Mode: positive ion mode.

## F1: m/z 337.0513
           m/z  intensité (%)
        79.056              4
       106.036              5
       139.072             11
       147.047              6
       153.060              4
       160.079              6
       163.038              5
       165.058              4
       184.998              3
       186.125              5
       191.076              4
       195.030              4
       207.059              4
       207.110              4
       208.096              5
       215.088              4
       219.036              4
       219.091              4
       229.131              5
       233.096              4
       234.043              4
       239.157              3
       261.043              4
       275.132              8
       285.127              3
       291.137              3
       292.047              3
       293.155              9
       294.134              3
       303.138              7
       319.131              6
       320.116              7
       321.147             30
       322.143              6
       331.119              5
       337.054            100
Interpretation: Ion formula C13H14NaO9+; adduct and structure open. Another ion of the same compound would help confirm this. Retention 1.2 min.

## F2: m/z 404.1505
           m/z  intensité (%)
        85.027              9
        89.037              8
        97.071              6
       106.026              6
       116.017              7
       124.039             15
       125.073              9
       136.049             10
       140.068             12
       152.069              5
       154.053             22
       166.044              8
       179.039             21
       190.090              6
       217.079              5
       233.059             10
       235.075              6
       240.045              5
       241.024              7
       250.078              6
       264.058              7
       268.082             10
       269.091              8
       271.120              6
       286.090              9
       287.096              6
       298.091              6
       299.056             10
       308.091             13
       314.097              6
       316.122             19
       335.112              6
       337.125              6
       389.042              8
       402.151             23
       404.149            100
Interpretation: Ion formula C15H27NNaO10+; adduct and structure open. Another ion of the same compound would help confirm this. Retention 1.2 min.

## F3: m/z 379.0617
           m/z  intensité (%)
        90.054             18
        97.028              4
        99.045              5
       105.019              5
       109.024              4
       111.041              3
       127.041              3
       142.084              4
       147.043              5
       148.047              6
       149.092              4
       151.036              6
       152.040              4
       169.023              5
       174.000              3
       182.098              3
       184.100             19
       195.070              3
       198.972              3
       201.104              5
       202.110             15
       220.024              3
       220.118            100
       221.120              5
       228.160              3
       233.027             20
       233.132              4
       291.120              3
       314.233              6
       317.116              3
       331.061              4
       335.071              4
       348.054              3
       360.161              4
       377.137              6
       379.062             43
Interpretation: Ion formula C15H16NaO10+; adduct and structure open. Much of the strong signal is not assigned to this ion. Retention 1.3 min.

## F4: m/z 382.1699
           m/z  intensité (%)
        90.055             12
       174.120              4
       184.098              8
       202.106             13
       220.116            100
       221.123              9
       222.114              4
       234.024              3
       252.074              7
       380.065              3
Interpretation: Tentatively CC(C)(COC1OC(CO)C(O)C(O)C1O)C(O)C(=O)NCCC(=O)O or a related isomer (C15H27NO10, [M+H]+). Class: Fatty Acyls. Retention 1.3 min.
Candidates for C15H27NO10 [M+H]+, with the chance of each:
  CC(C)(COC1OC(CO)C(O)C(O)C1O)C(O)C(=O)NCCC(=O)O 0.22
  none of these 0.78
Fragment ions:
  220.116 C9H18NO5+
  202.106 C9H16NO4+
  90.055 C3H8NO2+

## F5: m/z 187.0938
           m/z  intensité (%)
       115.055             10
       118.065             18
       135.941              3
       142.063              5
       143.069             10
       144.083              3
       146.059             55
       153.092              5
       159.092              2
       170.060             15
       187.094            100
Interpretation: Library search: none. No formula scored well. Fragments with one fitting formula: 118.065 C8H8N+. Retention 1.3 min.

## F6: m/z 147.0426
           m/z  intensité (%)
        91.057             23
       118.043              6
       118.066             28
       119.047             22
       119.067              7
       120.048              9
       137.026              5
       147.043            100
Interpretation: Ion formula C9H7O2+; adduct and structure open. A better scan would help confirm this. Retention 1.3 min.

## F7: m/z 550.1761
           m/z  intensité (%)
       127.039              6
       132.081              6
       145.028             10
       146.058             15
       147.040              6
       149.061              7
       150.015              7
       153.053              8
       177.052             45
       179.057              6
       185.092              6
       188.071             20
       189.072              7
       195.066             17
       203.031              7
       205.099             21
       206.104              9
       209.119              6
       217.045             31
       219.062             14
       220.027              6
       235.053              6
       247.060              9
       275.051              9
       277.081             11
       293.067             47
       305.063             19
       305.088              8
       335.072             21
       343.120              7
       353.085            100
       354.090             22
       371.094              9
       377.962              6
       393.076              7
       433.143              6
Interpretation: Ion formula probably C22H32NO15+. Retention 1.3 min.
Fragment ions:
  371.094 C16H19O10+
  353.085 C16H17O9+
  343.120 C12H23O11+
  247.060 C13H11O5+
  220.027 C3H10NO10+
  205.099 C16H13+
  195.066 C10H11O4+
  188.071 C11H10NO2+
  177.052 C10H9O3+
  153.053 C8H9O3+
  145.028 C9H5O2+
  127.039 C6H7O3+

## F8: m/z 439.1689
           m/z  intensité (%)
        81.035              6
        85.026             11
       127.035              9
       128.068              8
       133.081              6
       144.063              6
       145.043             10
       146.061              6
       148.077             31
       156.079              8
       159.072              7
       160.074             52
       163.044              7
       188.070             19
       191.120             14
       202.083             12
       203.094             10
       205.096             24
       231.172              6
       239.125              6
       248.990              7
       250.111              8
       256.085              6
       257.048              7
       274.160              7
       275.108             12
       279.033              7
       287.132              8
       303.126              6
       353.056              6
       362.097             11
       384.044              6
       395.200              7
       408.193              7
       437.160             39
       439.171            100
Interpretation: C20H27N2O9+; most likely C20H26N2O9 as [M+H]+. No structure assigned. A better scan would help confirm this. Retention 1.3 min.
Candidates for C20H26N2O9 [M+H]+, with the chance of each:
  CNCCc1c[nH]c2ccc(OC3OC(COC(=O)CC(=O)O)C(O)C(O)C3O)cc12 (in silico) 0.16
  none of these 0.84
Fragment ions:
  439.171 C20H27N2O9+ (precursor)
  205.096 C11H13N2O2+
  188.070 C11H10NO2+
  160.074 C10H10NO+
  156.079 C11H10N+
  148.077 C9H10NO+
  146.061 C9H8NO+

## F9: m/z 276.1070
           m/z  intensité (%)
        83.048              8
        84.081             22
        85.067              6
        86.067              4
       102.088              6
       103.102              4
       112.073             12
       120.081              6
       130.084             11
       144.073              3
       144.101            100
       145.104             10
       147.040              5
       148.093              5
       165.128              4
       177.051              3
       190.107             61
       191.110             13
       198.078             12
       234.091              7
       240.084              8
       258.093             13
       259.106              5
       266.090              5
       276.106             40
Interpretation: Ion formula probably C11H18NO7+. A better scan would help confirm this. Retention 1.3 min.
Fragment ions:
  276.106 C11H18NO7+ (precursor)
  240.084 C11H14NO5+
  190.107 C8H16NO4+
  144.101 C7H14NO2+
  120.081 C8H10N+
  84.081 C5H10N+
  83.048 C5H7O+

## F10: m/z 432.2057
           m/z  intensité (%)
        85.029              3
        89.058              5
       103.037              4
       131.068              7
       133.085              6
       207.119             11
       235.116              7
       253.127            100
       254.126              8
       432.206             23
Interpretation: C16H34NO12+; most likely C16H30O12 as [M+NH4]+. No structure assigned. Retention 1.4 min.
Fragment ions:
  432.206 C16H34NO12+ (precursor)
  253.127 C10H21O7+
  235.116 C10H19O6+
  133.085 C6H13O3+
  103.037 C4H7O3+

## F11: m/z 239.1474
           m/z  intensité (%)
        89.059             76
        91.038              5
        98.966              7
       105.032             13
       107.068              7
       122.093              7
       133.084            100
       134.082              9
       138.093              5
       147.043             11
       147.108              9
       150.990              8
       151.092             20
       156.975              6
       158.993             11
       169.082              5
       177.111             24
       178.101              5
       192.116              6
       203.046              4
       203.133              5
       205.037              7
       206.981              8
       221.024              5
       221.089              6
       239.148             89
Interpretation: [M+H]+ of C10H22O6, probably pentaethylene glycol, OCCOCCOCCOCCOCCO. A better scan would help confirm this. Retention 1.4 min.
Candidates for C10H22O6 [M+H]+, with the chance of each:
  pentaethylene glycol, OCCOCCOCCOCCOCCO 0.86
  none of these 0.14
Fragment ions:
  239.148 C10H23O6+ (precursor)
  177.111 C8H17O4+ from *CCOCCOCCOCCO
  133.084 C6H13O3+ from *CCOCCOCCO
  105.032 C7H5O+
  91.038 C3H7O3+
  89.059 C4H9O2+ from *CCOCCO

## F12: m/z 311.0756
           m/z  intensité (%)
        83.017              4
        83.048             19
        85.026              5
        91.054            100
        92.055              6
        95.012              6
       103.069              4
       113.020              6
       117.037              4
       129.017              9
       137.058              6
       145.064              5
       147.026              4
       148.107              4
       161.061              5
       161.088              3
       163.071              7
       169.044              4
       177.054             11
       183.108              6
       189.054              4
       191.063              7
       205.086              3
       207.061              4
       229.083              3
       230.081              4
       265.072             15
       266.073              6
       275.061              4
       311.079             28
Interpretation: Ion formula probably C14H15O8+. Retention 1.4 min.
Fragment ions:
  311.079 C14H15O8+ (precursor)
  265.072 C13H13O6+
  189.054 C11H9O3+
  177.054 C10H9O3+
  145.064 C10H9O+
  137.058 C8H9O2+
  129.017 C5H5O4+
  95.012 C5H3O2+
  91.054 C7H7+
  83.048 C5H7O+

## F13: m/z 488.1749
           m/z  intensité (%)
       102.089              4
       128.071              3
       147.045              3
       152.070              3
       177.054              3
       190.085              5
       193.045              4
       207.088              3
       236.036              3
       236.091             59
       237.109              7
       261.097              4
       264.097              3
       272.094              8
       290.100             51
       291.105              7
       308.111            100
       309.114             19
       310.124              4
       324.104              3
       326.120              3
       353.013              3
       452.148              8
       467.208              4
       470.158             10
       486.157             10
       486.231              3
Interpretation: C21H30NO12+; most likely C21H29NO12 as [M+H]+. No structure assigned. Retention 1.4 min.
Fragment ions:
  308.111 C15H18NO6+
  290.100 C15H16NO5+
  236.091 C12H14NO4+
  190.085 C11H12NO2+

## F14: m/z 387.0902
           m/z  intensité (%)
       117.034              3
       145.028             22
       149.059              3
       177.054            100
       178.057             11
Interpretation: [M+H]+ of C16H18O11; best candidate, uncertain: O-Feruloylgalactaric acid, COc1cc(C=CC(=O)OC(C(=O)O)C(O)C(O)C(O)C(=O)O)ccc1O. Retention 1.5 min.
Candidates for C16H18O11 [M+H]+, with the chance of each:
  O-Feruloylgalactaric acid, COc1cc(C=CC(=O)OC(C(=O)O)C(O)C(O)C(O)C(=O)O)ccc1O 0.50
  none of these 0.50
Fragment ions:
  177.054 C10H9O3+
  145.028 C9H5O2+

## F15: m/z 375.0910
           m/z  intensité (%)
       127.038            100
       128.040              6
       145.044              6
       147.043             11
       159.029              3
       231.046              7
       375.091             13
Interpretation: C15H19O11+; most likely C15H18O11 as [M+H]+. No structure assigned. Retention 1.5 min.
Candidates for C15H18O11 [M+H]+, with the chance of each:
  Cc1occc(=O)c1OC1OC(COC(=O)CC(=O)O)C(O)C(O)C1O (in silico) 0.15
  none of these 0.85
Fragment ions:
  375.091 C15H19O11+ (precursor)
  147.043 C9H7O2+
  127.038 C6H7O3+

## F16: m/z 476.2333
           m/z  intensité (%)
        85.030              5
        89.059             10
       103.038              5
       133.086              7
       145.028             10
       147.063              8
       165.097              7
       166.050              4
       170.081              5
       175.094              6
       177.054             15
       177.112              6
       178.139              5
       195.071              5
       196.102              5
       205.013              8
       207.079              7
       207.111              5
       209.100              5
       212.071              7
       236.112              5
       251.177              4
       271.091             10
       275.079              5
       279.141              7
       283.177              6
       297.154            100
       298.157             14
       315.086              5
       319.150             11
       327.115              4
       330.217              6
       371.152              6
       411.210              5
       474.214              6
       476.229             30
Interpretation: Ion formula probably C18H38NO13+. A better scan would help confirm this. Retention 1.5 min.
Fragment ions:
  476.229 C18H38NO13+ (precursor)
  371.152 C14H27O11+
  297.154 C12H25O8+
  279.141 C12H23O7+
  236.112 C9H18NO6+
  212.071 C13H10NO2+
  209.100 C8H17O6+
  207.079 C15H11O+
  177.112 C8H17O4+
  177.054 C10H9O3+
  175.094 C8H15O4+
  170.081 C8H12NO3+
  166.050 C8H8NO3+
  147.063 C6H11O4+
  145.028 C9H5O2+
  133.086 C6H13O3+
  103.038 C4H7O3+
  89.059 C4H9O2+

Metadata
Sample origin: Citrus sinensis
MS platform: maXis 4G
Study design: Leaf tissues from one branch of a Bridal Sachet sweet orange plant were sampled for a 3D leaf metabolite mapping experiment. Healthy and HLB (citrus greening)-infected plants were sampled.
Sample: extract: ethanol (100%); material: leaf
Project: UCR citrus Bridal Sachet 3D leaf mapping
